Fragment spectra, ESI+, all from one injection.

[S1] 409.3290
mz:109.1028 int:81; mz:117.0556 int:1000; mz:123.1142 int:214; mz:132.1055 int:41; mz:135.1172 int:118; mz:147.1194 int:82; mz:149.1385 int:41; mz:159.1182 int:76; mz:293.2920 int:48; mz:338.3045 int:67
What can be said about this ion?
Tentative composition C25H45O4+. RT = 2.6 min Collision energy 20.
Assigned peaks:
117.0556 C5H9O3+
135.1172 C10H15+
159.1182 C12H15+

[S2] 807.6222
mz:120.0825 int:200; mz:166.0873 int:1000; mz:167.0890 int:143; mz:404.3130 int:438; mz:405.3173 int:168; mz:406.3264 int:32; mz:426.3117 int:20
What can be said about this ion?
[2M+H]+ of C25H41NO3; a weak lead is Phe-C16:0, CCCCCCCCCCCCCCCC(=O)NC(Cc1ccccc1)C(=O)O or something close to it. Another ion of the same compound would help confirm this. RT = 2.7 min Collision energy 20.
Assigned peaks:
166.0873 C9H12NO2+

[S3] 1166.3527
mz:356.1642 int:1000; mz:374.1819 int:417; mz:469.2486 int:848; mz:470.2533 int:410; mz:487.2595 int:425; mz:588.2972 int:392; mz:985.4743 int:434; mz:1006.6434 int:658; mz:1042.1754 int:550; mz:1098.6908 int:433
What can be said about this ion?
Likely multiply charged ion. Another ion of the same compound would help confirm this. The spectrum may be mixed. RT = 2.9 min Collision energy 20.

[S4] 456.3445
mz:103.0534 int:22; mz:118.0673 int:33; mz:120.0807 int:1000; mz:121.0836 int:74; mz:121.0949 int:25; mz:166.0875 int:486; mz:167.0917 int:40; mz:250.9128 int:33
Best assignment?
A weak lead: FA 20:2 amide of phenylalanine, C29H45NO3, [M+H]+. This spectrum alone may not be enough to confirm it. RT = 2.9 min Collision energy 20.
Assigned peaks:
120.0807 C8H10N+
166.0875 C9H12NO2+

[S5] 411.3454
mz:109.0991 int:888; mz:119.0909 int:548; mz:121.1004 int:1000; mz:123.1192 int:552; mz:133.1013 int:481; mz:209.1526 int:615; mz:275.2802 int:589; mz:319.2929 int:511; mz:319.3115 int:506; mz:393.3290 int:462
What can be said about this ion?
Tentative composition C25H47O4+. Some main peaks are unassigned, so the spectrum may be mixed. RT = 3.1 min Collision energy 20.

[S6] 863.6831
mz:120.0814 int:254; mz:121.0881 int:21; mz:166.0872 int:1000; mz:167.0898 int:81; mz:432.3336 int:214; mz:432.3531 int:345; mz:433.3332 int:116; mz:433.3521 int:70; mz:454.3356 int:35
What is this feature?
[2M+H]+ of C27H45NO3; a weak lead is N-Stearoyl phenylalanine, CCCCCCCCCCCCCCCCCC(=O)NC(Cc1ccccc1)C(=O)O or something close to it. Likely class: Carboxylic acids and derivatives. Another ion of the same compound would help confirm this. RT = 3.1 min Collision energy 20.
Assigned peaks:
120.0814 C8H10N+
166.0872 C9H12NO2+
432.3336 C23H46NO6+
432.3531 C30H44N2+•
433.3332 C27H45O4+
433.3521 C24H49O6+

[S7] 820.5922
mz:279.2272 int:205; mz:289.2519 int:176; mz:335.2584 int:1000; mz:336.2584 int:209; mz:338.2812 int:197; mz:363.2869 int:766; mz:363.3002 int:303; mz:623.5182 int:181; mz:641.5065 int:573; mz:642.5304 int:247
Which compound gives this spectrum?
No formula scored well. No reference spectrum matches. RT = 4.1 min Collision energy 20.

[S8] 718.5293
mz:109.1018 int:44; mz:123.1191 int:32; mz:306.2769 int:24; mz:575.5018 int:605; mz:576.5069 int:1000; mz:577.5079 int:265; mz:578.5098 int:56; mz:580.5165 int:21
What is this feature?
Tentative composition C39H75NO8P+. What was isolated is the M+2 isotope of that ion. RT = 4.2 min Collision energy 20.

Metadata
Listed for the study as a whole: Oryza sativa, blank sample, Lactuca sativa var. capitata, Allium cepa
Mass spectrometer: Waters Xevo G2 Q-Tof
Sample: growth med: soil (promix and vermiculite); tissue: leaf, stem; organism: Lagenaria siceraria
Data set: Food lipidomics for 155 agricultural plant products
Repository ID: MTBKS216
